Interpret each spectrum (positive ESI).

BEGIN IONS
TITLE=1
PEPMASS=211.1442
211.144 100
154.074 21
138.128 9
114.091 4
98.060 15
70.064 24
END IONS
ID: Tentatively Cyclo(proline-leucine), CC(C)CC1NC(=O)C2CCCN2C1=O or a related isomer (C11H18N2O2, [M+H]+). Likely class: Carboxylic acids and derivatives. Elutes at 2.4 min.
Assigned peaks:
- m/z 211.144 C11H19N2O2+ precursor
- m/z 138.128 C9H16N+ (loss of C2H3NO2)
- m/z 114.091 C6H12NO+ (loss of C5H7NO)
- m/z 98.060 C5H8NO+ (loss of C6H11NO)
- m/z 70.064 C4H8N+ (loss of C7H11NO2)
Structure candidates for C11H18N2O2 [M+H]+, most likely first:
- 0.58 Cyclo(proline-leucine), CC(C)CC1NC(=O)C2CCCN2C1=O
- 0.09 CCCCC1NC(=O)C2CCCN2C1=O
- 0.33 something else

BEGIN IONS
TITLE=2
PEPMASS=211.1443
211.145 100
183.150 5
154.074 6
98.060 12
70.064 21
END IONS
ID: Tentatively Cyclo(proline-leucine), CC(C)CC1NC(=O)C2CCCN2C1=O or a related isomer (C11H18N2O2, [M+H]+). Likely class: Carboxylic acids and derivatives. Elutes at 4.1 min.
Assigned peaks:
- m/z 211.145 C11H19N2O2+ precursor
- m/z 183.150 C10H19N2O+ (loss of CO)
- m/z 98.060 C5H8NO+ (loss of C6H11NO)
- m/z 70.064 C4H8N+ (loss of C7H11NO2)
Structure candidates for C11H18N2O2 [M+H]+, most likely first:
- 0.68 Cyclo(proline-leucine), CC(C)CC1NC(=O)C2CCCN2C1=O
- 0.32 something else

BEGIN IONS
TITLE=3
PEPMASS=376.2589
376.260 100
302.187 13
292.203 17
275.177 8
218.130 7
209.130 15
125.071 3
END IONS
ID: [M+H]+ of C21H33N3O3; best candidate, uncertain: CC(C)(C)C(=O)Nc1cc(NC(=O)C(C)(C)C)cc(NC(=O)C(C)(C)C)c1. Likely class: Benzene and substituted derivatives. Elutes at 9.5 min.
Assigned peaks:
- m/z 376.260 C21H34N3O3+ precursor
- m/z 302.187 C17H24N3O2+ (loss of C4H10O)
- m/z 275.177 C16H23N2O2+ (loss of C5H11NO)
- m/z 209.130 C11H17N2O2+ (loss of C10H17NO)
- m/z 125.071 C6H9N2O+
Structure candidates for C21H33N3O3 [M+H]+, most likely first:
- 0.68 CC(C)(C)C(=O)Nc1cc(NC(=O)C(C)(C)C)cc(NC(=O)C(C)(C)C)c1
- 0.32 something else

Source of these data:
Sample origin: Burkholderia dolosa
MS platform: impact II
Medium: LB
Time: 48 h
Extract: ethyl acetate
Strain: AU0158
Study: Molecular Networking Example Dataset - Burkholderia LB
Tags: Burkholderia, ornibactin
MassIVE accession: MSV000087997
